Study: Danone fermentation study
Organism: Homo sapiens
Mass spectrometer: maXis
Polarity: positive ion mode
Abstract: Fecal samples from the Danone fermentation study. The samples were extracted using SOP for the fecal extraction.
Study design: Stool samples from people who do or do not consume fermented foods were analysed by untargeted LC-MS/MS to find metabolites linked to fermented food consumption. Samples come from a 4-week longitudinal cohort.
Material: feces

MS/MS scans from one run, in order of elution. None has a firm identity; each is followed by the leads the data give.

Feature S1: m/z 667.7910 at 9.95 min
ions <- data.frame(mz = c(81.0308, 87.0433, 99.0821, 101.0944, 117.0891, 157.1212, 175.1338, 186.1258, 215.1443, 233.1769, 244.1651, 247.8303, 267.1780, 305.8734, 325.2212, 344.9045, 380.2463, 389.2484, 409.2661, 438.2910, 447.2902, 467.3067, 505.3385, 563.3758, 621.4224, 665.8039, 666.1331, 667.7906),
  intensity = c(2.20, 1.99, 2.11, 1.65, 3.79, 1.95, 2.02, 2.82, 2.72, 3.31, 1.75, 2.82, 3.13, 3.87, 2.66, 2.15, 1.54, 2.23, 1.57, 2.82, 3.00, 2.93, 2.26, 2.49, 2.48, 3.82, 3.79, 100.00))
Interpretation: Reads as inorganic or metal-containing ion. This scan alone may not settle the call. (p = 0.78)

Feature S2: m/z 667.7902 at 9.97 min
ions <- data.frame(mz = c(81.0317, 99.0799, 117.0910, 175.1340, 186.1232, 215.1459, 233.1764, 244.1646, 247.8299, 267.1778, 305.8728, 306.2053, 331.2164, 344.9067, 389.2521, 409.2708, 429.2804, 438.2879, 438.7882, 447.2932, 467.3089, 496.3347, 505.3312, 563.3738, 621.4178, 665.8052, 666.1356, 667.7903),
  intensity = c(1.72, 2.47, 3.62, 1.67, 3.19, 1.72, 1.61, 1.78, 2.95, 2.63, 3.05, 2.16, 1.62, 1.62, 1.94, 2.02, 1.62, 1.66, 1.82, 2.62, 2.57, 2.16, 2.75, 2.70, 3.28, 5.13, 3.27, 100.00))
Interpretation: Reads as inorganic or metal-containing ion. This scan alone may not settle the call. (p = 0.78)

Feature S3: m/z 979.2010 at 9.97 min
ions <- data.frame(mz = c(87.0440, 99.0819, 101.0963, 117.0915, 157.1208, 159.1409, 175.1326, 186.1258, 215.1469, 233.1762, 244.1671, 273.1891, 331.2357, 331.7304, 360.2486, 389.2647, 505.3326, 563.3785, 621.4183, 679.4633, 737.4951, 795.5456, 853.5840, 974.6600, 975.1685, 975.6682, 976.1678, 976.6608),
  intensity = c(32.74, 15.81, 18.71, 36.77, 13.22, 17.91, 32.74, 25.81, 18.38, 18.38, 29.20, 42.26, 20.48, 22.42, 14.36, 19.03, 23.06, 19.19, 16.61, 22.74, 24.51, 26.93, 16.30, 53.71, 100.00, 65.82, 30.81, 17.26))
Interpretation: Low-mass fragments fit 117.0915 C6H13O2+, 101.0963 C6H13O+, 87.0440 C4H7O2+. No formula scored well. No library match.

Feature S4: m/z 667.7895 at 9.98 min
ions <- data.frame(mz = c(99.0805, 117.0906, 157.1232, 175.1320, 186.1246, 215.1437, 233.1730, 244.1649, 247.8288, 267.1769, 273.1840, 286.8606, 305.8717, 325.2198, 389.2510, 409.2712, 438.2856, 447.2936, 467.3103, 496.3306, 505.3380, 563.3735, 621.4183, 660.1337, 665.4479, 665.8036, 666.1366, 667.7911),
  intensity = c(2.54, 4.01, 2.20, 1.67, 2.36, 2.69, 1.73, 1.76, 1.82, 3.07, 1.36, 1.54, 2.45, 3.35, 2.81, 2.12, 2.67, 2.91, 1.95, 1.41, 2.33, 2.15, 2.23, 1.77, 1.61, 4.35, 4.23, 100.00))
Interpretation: Reads as inorganic or metal-containing ion. This scan alone may not settle the call. (p = 0.78)

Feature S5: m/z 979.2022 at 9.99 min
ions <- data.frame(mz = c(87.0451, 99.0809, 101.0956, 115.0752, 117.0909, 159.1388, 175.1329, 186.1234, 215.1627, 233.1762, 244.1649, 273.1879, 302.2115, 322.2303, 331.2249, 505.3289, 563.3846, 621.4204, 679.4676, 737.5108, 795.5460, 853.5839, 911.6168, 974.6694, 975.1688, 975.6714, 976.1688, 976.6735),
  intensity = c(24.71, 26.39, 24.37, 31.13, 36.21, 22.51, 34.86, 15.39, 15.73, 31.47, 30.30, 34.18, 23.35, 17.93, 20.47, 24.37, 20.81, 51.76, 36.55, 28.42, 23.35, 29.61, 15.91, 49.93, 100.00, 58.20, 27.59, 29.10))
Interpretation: Low-mass fragments fit 99.0809 C6H11O+. No formula scored well. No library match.

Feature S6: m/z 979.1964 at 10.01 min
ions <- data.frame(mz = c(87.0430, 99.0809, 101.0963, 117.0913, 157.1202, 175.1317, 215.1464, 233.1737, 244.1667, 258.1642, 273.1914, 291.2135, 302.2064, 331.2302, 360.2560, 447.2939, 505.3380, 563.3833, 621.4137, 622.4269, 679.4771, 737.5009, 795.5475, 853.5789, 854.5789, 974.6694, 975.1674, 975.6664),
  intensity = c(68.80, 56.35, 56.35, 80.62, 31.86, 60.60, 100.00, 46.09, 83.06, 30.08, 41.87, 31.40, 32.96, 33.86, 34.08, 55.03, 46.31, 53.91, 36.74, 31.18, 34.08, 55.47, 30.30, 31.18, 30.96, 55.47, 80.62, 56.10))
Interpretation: Low-mass fragments fit 117.0913 C6H13O2+, 101.0963 C6H13O+, 99.0809 C6H11O+, 87.0430 C4H7O2+. No formula scored well. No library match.

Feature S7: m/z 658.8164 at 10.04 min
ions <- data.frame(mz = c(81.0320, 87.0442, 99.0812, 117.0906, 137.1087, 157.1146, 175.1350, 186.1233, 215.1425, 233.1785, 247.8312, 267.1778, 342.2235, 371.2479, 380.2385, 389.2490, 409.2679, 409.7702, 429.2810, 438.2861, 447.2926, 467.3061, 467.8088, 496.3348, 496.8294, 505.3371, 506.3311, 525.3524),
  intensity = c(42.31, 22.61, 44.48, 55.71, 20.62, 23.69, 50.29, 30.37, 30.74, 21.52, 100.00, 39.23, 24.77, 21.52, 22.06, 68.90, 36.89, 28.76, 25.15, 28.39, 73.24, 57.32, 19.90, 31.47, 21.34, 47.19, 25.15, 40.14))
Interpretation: Low-mass fragments fit 99.0812 C6H11O+, 87.0442 C4H7O2+. No formula scored well. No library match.

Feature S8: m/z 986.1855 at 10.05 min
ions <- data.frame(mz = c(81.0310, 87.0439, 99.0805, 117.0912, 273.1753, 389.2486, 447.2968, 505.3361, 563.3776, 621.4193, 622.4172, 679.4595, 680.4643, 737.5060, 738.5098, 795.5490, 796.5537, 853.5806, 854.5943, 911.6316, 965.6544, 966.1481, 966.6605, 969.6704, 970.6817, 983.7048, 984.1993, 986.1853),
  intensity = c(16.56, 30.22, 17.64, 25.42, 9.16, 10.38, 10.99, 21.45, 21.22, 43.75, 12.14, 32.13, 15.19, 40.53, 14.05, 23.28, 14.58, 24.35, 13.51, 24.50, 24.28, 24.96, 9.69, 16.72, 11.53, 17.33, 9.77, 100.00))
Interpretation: Low-mass fragments fit 117.0912 C6H13O2+, 99.0805 C6H11O+, 87.0439 C4H7O2+. No formula scored well. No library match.

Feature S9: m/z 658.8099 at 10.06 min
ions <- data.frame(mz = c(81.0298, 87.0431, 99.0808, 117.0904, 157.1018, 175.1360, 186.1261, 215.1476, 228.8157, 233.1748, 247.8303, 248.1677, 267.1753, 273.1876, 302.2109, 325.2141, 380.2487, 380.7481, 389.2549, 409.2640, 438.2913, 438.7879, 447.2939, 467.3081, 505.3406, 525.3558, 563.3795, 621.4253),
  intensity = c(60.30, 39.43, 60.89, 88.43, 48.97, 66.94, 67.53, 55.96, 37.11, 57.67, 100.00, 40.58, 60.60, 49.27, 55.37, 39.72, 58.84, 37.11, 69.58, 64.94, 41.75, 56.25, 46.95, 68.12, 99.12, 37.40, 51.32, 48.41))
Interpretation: Low-mass fragments fit 157.1018 C12H13+, 99.0808 C6H11O+, 87.0431 C4H7O2+. No formula scored well. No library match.

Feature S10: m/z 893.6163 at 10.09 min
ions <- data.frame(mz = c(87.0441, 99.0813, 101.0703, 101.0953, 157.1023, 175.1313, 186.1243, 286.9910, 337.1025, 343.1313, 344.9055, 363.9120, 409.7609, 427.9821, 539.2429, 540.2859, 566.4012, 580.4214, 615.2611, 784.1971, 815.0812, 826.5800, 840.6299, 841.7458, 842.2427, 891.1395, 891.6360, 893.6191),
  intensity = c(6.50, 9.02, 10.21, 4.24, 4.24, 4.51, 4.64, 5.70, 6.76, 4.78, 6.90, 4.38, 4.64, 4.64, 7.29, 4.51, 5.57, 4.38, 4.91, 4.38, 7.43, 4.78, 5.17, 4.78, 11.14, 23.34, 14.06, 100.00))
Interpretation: Low-mass fragments fit 101.0703 C4H9N2O+, 87.0441 C4H7O2+. No formula scored well. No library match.

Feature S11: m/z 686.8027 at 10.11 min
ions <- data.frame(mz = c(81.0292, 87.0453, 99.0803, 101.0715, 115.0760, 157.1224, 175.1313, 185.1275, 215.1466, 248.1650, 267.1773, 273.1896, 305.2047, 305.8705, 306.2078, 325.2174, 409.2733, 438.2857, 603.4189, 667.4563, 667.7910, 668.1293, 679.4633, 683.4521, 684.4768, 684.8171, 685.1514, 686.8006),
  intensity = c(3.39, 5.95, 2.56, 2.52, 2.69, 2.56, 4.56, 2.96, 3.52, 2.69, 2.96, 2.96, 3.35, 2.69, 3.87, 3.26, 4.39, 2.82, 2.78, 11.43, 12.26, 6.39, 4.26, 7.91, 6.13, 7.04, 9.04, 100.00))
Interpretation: Low-mass fragments fit 157.1224 C9H17O2+, 115.0760 C6H11O2+, 101.0715 C4H9N2O+. No formula scored well. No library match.

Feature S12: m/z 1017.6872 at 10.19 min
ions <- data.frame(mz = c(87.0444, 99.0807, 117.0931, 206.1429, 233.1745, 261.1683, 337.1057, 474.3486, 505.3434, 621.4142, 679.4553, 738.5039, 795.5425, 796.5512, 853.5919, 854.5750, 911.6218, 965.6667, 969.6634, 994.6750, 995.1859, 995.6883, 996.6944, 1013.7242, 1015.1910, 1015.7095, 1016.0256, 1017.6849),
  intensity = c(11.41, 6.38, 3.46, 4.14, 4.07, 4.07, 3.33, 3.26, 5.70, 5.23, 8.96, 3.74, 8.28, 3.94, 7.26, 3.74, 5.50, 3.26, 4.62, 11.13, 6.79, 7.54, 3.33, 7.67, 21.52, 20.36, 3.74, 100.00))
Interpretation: Low-mass fragments fit 99.0807 C6H11O+, 87.0444 C4H7O2+. No formula scored well. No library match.

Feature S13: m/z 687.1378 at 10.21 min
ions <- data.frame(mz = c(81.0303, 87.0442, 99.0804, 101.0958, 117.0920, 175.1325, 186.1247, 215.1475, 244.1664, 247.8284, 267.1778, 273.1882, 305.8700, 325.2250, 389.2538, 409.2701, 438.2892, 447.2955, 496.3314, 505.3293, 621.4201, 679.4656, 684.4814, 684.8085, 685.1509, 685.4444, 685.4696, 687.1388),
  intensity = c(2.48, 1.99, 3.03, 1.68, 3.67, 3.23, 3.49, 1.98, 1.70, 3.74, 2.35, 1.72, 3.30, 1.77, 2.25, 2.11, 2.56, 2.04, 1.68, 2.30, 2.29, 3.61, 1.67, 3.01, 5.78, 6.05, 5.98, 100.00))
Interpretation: Low-mass fragments fit 99.0804 C6H11O+, 87.0442 C4H7O2+. No formula scored well. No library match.

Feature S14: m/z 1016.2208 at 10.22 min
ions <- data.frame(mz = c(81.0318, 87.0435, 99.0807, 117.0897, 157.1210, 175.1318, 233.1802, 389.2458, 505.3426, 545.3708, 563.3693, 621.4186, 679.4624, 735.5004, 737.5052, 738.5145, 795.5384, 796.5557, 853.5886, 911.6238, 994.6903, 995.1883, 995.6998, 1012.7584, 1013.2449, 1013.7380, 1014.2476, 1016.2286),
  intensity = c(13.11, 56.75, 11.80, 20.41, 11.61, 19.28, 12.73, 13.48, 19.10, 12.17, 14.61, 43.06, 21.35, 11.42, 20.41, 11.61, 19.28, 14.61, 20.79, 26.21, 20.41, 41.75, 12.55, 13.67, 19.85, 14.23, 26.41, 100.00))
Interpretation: Low-mass fragments fit 99.0807 C6H11O+, 87.0435 C4H7O2+. No formula scored well. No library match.

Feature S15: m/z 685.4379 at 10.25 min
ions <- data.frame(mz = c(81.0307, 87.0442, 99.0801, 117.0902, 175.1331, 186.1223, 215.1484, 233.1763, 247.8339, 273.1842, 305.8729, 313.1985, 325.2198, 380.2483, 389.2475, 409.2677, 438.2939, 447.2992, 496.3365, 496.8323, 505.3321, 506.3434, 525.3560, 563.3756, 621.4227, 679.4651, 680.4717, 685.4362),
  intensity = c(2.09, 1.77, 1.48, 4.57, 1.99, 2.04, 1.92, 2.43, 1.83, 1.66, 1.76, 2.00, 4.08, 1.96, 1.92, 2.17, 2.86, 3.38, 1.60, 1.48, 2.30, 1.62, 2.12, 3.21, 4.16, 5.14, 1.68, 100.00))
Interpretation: Ion formula probably C42H63NaO4P+. This ion alone may not settle the call.

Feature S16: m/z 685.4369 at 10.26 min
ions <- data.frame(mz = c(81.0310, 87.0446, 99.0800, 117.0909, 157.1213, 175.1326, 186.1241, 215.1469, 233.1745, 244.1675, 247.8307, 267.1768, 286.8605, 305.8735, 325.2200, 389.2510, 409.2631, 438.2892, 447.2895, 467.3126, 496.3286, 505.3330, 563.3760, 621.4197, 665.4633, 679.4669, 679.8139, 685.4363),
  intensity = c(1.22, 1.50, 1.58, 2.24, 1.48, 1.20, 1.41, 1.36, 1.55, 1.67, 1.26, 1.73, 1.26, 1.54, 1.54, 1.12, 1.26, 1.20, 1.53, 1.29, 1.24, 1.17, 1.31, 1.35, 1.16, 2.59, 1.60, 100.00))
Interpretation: Ion formula probably C42H63NaO4P+. This ion alone may not settle the call.

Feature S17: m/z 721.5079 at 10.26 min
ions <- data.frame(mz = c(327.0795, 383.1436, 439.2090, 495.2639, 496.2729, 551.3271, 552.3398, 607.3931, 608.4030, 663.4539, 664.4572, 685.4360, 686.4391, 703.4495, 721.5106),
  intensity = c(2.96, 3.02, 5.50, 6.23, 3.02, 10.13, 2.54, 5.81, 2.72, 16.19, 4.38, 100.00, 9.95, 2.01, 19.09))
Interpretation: Ion formula probably C44H70N2O4P+. This ion alone may not settle the call. Some main peaks are unassigned, so the spectrum may be mixed.

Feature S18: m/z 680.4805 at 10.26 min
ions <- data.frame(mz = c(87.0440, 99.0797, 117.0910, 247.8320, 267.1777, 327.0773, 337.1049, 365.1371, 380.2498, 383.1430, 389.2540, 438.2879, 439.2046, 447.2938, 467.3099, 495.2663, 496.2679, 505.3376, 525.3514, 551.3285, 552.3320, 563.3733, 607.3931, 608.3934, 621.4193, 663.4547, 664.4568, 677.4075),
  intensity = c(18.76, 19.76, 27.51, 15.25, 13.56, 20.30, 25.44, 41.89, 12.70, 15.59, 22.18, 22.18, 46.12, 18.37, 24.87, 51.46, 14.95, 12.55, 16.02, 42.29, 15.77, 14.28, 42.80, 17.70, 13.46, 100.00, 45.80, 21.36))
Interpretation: Likely Tris(2,4-di-tert-butylphenyl)phosphate, CC(C)(C)c1ccc(OP(=O)(Oc2ccc(C(C)(C)C)cc2C(C)(C)C)Oc2ccc(C(C)(C)C)cc2C(C)(C)C)c(C(C)(C)C)c1 (C42H63O4P, [M+NH4]+). (p = 0.79).
Possible structures for C42H63O4P [M+NH4]+ (probability): Tris(2,4-di-tert-butylphenyl)phosphate, CC(C)(C)c1ccc(OP(=O)(Oc2ccc(C(C)(C)C)cc2C(C)(C)C)Oc2ccc(C(C)(C)C)cc2C(C)(C)C)c(C(C)(C)C)c1, p=0.79; something else, p=0.21
Peak formulas, by exact mass: 99.0797: C6H11O+; 327.0773: C18H16O4P+; 438.2879: C25H43O4P+•; 439.2046: C26H32O4P+; 495.2663: C30H40O4P+; 525.3514: C33H50O3P+; 551.3285: C34H48O4P+; 607.3931: C38H56O4P+; 663.4547: C42H64O4P+

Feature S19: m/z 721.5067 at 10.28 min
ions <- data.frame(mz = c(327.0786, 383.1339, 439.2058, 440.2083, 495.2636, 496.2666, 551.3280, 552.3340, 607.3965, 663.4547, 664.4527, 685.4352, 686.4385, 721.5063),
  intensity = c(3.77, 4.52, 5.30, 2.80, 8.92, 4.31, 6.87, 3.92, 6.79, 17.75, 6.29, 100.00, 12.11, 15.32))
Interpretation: Ion formula probably C44H70N2O4P+. This ion alone may not settle the call. Some main peaks are unassigned, so the spectrum may be mixed.
